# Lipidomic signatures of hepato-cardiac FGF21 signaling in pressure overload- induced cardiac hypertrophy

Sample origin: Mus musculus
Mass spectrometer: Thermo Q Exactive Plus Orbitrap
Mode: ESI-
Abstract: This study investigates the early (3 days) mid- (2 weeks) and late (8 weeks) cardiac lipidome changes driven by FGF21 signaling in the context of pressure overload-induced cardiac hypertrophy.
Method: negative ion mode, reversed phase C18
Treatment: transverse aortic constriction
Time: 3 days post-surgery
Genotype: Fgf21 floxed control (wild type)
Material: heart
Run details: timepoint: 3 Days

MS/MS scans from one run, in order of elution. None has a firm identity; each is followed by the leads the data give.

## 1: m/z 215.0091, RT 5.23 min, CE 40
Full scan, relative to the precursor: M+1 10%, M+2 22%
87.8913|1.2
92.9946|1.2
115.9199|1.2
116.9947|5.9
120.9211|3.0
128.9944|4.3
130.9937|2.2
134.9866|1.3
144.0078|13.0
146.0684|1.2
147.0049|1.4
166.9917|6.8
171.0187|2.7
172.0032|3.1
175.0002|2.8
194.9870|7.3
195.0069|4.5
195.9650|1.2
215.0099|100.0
Likely metal adduct ion. Confidence 0.53.

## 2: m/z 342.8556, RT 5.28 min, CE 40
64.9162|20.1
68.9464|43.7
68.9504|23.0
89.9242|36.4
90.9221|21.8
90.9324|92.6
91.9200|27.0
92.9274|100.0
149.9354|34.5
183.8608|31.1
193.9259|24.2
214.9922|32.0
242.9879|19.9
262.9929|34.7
Likely inorganic or metal-containing ion. Confidence 0.80.

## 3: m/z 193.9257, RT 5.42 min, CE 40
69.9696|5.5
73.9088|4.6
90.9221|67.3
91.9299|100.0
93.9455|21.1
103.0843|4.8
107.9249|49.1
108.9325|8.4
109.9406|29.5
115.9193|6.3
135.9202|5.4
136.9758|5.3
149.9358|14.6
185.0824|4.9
Likely inorganic or metal-containing ion. Confidence 0.80.

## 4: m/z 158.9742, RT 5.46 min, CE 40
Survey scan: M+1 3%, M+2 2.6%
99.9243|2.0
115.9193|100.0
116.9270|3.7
Likely inorganic or metal-containing ion. Confidence 0.80.

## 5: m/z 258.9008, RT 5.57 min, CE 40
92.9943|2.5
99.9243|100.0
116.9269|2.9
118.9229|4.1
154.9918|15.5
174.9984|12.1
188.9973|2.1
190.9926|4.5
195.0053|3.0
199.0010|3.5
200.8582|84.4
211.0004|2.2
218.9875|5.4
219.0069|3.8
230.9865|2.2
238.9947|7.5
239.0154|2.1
Likely inorganic or metal-containing ion. Confidence 0.80.

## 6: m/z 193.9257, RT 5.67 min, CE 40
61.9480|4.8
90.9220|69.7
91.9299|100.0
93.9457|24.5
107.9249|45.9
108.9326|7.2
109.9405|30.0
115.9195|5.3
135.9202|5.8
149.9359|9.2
Likely inorganic or metal-containing ion. Confidence 0.80.

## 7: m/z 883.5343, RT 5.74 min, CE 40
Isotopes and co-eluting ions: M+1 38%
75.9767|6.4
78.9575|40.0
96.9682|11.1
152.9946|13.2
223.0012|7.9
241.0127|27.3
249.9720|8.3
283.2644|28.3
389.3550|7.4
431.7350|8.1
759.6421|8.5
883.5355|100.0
Composition C47H80O13P-; not identified further.

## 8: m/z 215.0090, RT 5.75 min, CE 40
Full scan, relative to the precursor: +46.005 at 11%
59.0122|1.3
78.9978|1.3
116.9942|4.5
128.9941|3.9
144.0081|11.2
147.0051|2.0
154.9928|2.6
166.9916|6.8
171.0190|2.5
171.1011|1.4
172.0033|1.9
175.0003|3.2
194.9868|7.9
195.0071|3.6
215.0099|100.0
Losses from the precursor: HNCO to 172.0033, CO2 to 171.0190.

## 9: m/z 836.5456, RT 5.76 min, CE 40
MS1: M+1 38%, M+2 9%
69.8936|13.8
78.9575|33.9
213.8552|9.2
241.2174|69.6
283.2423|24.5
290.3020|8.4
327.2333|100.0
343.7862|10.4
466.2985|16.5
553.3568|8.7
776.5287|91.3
Ion formula probably C46H79NO10P-.
Assigned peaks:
- m/z 327.2333 C22H31O2-
- m/z 283.2423 C21H31-
- m/z 241.2174 C15H29O2-

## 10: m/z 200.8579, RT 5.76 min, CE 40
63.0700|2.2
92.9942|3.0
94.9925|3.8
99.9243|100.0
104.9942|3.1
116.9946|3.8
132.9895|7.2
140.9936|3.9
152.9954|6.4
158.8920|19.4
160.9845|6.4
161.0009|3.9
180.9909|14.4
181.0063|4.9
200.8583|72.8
Likely inorganic or metal-containing ion. Confidence 0.80.

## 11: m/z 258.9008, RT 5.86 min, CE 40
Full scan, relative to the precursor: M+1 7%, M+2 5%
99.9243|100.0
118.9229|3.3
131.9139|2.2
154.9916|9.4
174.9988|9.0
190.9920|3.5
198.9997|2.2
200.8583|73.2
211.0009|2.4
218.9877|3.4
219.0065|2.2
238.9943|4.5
Likely inorganic or metal-containing ion. Confidence 0.80.

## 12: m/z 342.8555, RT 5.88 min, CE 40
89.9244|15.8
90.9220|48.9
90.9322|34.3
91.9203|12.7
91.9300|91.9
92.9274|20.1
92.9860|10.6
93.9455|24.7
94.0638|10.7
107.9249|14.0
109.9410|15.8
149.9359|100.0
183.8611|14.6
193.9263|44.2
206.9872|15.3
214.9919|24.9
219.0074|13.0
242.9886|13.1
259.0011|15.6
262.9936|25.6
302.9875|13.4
Likely inorganic or metal-containing ion. Confidence 0.80.

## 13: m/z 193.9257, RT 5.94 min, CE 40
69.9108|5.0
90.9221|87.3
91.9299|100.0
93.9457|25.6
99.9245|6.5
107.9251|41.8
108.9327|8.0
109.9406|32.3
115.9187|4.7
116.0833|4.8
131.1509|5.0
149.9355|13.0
Likely inorganic or metal-containing ion. Confidence 0.80.

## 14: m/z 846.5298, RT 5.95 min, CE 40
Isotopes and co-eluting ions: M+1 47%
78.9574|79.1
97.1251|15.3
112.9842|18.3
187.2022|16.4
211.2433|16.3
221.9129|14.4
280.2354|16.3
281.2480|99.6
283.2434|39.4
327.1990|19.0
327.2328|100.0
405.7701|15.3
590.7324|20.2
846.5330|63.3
Tentatively the lipid PE 40:8 (C45H74NO8P, [M+CH3COO]-). Another ion of the same compound would help confirm this. Confidence 0.56.
Assigned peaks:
- m/z 846.5330 precursor
- m/z 327.2328 C22H31O2-
- m/z 327.1990 C24H25N-•
- m/z 283.2434 C21H31-
- m/z 281.2480 C18H33O2-
- m/z 211.2433 C15H31-

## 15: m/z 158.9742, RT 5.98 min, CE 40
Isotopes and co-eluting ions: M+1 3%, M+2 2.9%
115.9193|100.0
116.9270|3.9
Likely inorganic or metal-containing ion. Confidence 0.80.

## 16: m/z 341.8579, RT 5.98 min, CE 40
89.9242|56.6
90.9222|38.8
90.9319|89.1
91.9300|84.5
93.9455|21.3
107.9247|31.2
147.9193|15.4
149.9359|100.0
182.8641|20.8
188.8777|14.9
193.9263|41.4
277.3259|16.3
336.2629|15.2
Likely inorganic or metal-containing ion. Confidence 0.80.

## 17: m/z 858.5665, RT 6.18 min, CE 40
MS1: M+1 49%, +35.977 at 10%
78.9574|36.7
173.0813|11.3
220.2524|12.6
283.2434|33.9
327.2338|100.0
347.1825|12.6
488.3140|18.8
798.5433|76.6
Probably PC O-40:9, C48H80NO7P, as [M+HCOO]-. Confidence 0.70.
Assigned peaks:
- m/z 798.5433 C47H77NO7P-
- m/z 488.3140 C25H47NO6P-
- m/z 283.2434 C21H31-
- m/z 173.0813 C8H13O4-

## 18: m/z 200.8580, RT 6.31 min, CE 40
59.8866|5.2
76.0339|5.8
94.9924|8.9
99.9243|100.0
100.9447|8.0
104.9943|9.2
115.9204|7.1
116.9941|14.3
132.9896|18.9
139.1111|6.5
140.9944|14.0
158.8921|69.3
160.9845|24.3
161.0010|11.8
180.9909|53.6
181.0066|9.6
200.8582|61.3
Likely inorganic or metal-containing ion. This scan alone may not settle the call. Confidence 0.78. The spectrum may be mixed.

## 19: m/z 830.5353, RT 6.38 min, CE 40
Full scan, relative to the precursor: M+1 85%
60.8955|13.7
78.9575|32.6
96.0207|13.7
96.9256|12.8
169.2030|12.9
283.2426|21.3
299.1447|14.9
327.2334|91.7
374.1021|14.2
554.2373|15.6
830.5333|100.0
Ion formula probably C47H77NO9P-. This scan alone may not settle the call. Confidence 0.70.
Assigned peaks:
- m/z 830.5333 precursor
- m/z 374.1021 C22H16NO5-
- m/z 327.2334 C22H31O2-
- m/z 299.1447 C22H19O-
- m/z 283.2426 C21H31-
- m/z 96.0207 C5H4O2-•
Chance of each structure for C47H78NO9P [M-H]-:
- 0.26 CCC=CCC=CCC=CCC=CCC=CCC=CCCC(=O)OC(COC(=O)CCC=CCCCCCCCCCCCCC)COP(=O)(O)OCC(N)C(C)=O
- 0.74 not listed
